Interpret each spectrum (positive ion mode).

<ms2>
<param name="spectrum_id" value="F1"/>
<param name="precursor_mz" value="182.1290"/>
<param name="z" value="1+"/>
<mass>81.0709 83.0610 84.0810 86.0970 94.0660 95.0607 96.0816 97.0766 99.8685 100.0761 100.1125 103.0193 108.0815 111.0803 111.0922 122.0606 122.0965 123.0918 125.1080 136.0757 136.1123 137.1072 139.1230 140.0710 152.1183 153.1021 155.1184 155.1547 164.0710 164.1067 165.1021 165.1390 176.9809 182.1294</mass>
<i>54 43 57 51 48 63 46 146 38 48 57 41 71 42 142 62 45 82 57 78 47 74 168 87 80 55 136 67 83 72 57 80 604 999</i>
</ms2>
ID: Likely formula C9H15N3O ([M+H]+, ion C9H16N3O+). A better scan would help confirm this. Confidence 0.75. Elutes at 30 s.
Annotated peaks: 81.0709: C6H9+; 83.0610: C4H7N2+ (loss of C5H9NO); 84.0810: C5H10N+ (loss of C4H6N2O); 86.0970: C5H12N+ (loss of C4H4N2O); 94.0660: C6H8N+ (loss of C3H8N2O); 95.0607: C5H7N2+ (loss of C4H9NO); 96.0816: C6H10N+ (loss of C3H6N2O); 97.0766: C5H9N2+ (loss of C4H7NO); 100.0761: C5H10NO+ (loss of C4H6N2); 100.1125: C6H14N+ (loss of C3H2N2O); 108.0815: C7H10N+ (loss of C2H6N2O); 111.0803: C7H11O+ (loss of C2H5N3); 111.0922: C6H11N2+ (loss of C3H5NO); 122.0606: C7H8NO+ (loss of C2H8N2); 122.0965: C8H12N+ (loss of CH4N2O); 123.0918: C7H11N2+ (loss of C2H5NO); 125.1080: C7H13N2+ (loss of C2H3NO); 136.0757: C8H10NO+ (loss of CH6N2); 137.1072: C8H13N2+ (loss of CH3NO); 139.1230: C8H15N2+ (loss of HNCO); 152.1183: C8H14N3+ (loss of CH2O); 153.1021: C8H13N2O+ (loss of CH3N); 155.1184: C8H15N2O+ (loss of HCN); 165.1021: C9H13N2O+ (loss of NH3); 182.1294: C9H16N3O+ (precursor)

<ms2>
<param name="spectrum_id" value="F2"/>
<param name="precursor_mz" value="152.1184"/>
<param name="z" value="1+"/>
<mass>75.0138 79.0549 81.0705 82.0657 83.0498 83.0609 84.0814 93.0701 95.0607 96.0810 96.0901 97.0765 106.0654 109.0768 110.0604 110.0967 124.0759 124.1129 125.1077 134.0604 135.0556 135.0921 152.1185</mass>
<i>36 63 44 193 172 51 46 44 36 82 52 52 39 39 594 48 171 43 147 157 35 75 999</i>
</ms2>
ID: The ion is C8H14N3+. A better scan would help confirm this. Elutes at 30 s.

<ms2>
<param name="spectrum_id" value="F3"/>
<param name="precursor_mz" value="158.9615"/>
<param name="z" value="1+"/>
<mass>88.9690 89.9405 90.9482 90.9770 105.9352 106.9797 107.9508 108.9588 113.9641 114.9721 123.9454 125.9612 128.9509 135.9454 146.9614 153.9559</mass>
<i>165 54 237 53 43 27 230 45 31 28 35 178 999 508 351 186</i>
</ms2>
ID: Likely inorganic or metal-containing ion. Confidence 0.80. Elutes at 31 s.

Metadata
Source given for the study: environmental samples
Instrument: Q Exactive
Preparation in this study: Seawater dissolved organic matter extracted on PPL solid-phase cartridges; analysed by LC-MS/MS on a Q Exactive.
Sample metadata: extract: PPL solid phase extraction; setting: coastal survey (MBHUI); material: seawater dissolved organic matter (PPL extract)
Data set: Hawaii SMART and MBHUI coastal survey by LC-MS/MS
Keywords: DOM, Hawaii, Non-targeted LC-MS/MS
